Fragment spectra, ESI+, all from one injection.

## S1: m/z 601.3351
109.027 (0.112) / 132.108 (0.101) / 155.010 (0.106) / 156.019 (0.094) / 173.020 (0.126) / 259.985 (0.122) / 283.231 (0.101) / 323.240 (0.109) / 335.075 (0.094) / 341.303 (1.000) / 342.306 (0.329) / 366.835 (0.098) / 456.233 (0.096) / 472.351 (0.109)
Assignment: A weak lead: LPI 18:0, C27H53O12P, [M+H]+. Estimated probability 0.66. tR 7.2 min.
Annotated peaks: 341.303 C21H41O3+ | 335.075 C9H20O11P+ | 173.020 C3H10O6P+ | 155.010 C3H8O5P+ | 109.027 C6H5O2+

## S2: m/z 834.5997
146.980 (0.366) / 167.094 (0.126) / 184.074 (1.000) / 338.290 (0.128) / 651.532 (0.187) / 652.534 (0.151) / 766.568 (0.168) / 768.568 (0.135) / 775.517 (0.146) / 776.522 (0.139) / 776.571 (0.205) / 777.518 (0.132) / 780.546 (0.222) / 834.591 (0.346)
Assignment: A weak lead: PC 40:6, C48H84NO8P, [M+H]+. Estimated probability 0.64. tR 8.9 min.
Annotated peaks: 834.591 C48H85NO8P+ precursor | 780.546 C48H77O6P+• | 776.571 C46H81O7P+• | 776.522 C44H75NO8P+ (C4H10 lost) | 768.568 C47H79NO5P+ (CH6O3 lost) | 167.094 C9H13NO2+•

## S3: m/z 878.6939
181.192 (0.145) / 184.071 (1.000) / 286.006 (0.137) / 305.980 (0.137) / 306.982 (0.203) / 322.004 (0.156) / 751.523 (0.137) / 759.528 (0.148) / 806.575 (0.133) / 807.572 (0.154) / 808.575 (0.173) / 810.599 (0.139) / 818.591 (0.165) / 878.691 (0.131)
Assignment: Best ion formula, uncertain: C52H97NO7P+. A better scan would help confirm this. tR 9.1 min.

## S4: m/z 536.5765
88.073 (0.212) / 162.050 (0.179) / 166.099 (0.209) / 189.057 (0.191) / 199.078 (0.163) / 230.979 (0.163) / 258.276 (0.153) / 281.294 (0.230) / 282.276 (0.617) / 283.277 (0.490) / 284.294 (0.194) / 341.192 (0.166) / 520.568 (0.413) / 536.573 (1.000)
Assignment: Best ion formula, uncertain: C36H74NO+. A better scan would help confirm this. Much of the strong signal is not assigned to this ion. tR 11.2 min.

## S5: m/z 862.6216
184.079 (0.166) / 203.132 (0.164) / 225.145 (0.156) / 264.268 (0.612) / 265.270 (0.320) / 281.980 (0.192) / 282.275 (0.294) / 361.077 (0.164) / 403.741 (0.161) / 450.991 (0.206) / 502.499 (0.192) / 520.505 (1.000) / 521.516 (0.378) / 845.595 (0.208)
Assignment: Likely formula C46H87NO13 ([M+H]+, ion C46H88NO13+). tR 10.4 min.

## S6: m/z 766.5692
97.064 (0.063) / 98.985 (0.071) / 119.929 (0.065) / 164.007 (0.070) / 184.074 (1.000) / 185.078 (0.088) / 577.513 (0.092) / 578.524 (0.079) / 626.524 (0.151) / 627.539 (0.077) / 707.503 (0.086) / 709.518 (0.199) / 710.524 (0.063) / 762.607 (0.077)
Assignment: Best ion formula, uncertain: C44H81NO7P+. Likely class: Glycerophospholipids. Estimated probability 0.74. tR 8.3 min.
Annotated peaks: 709.518 C41H74O7P+ (C3H7N lost) | 707.503 C41H72O7P+ (C3H9N lost) | 626.524 C37H73NO4P+ | 578.524 C33H73NO4P+ | 98.985 H4O4P+ | 97.064 C6H9O+

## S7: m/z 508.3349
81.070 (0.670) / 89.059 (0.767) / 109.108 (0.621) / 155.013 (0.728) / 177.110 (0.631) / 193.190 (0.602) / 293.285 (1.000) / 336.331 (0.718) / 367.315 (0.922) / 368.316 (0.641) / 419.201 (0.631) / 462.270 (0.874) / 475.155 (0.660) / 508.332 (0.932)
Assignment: Losses from the precursor: C2H8NO4P to 367.315. Small ions: 89.059 C4H9O2+, 81.070 C6H9+. Commonly read as 89.059 (polyethylene glycol unit), though other structures fit. tR 7.4 min.

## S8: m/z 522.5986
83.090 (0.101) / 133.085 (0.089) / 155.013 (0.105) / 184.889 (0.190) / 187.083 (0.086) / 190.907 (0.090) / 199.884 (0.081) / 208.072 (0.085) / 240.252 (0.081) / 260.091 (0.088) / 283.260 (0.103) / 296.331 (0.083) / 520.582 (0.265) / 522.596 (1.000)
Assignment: Best ion formula, uncertain: C36H76N+. A better scan would help confirm this. tR 10.3 min.

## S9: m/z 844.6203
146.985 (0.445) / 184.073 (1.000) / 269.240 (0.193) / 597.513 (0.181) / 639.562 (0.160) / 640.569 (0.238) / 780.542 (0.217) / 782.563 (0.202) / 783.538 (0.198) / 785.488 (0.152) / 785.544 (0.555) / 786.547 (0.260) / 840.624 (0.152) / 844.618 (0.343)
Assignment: Best ion formula, uncertain: C48H88NNaO7P+. Likely class: Glycerophospholipids. Another ion of the same compound would help confirm this. Estimated probability 0.88. tR 8.9 min.
Annotated peaks: 844.618 C48H88NNaO7P+ precursor | 785.544 C45H79NaO7P+ (C3H9N lost) | 640.569 C42H74NO3+ | 146.985 C4H4O4P+

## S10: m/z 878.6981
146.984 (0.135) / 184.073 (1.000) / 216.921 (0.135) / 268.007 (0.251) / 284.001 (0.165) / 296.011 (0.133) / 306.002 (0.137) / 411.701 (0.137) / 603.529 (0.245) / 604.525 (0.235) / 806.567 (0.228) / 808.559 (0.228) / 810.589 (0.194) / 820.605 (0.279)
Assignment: A weak lead: PC O-44:5, C52H96NO7P, [M+H]+. tR 9.1 min.

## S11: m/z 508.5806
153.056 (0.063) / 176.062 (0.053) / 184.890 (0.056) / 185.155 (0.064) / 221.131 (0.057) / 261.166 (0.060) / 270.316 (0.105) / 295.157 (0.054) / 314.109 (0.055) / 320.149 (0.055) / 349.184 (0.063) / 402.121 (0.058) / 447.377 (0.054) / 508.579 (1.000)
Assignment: Best ion formula, uncertain: C35H74N+. tR 10.0 min.

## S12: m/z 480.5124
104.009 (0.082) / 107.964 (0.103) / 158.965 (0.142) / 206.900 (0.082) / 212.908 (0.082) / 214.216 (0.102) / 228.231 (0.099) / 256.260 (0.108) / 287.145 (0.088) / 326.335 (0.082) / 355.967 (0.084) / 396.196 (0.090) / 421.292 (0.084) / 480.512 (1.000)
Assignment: Best ion formula, uncertain: C32H66NO+. A better scan would help confirm this. tR 11.6 min.

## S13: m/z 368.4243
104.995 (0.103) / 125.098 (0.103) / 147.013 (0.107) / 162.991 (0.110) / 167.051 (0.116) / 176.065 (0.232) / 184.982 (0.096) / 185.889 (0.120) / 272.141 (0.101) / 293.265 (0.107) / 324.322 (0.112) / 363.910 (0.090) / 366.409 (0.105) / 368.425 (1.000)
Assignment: Best ion formula, uncertain: C25H54N+. A better scan would help confirm this. tR 11.5 min.

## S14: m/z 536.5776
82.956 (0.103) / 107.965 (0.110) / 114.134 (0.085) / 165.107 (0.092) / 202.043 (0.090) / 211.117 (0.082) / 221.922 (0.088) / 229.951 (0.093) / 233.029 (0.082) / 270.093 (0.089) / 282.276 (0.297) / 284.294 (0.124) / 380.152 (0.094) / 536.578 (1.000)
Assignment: Best ion formula, uncertain: C36H74NO+. A better scan would help confirm this. tR 10.1 min.

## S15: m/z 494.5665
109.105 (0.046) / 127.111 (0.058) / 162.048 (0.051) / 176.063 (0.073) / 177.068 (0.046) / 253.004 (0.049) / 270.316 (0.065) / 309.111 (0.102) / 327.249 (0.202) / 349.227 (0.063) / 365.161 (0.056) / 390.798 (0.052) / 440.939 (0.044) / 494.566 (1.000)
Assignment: Best ion formula, uncertain: C34H72N+. tR 10.3 min.

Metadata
Organism: Homo sapiens
Instrument: maXis
This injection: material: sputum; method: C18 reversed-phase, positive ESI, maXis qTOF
Dataset: Cross Sectional CF Sputum Samples
Tags: cystic fibrosis, sputum
Accession: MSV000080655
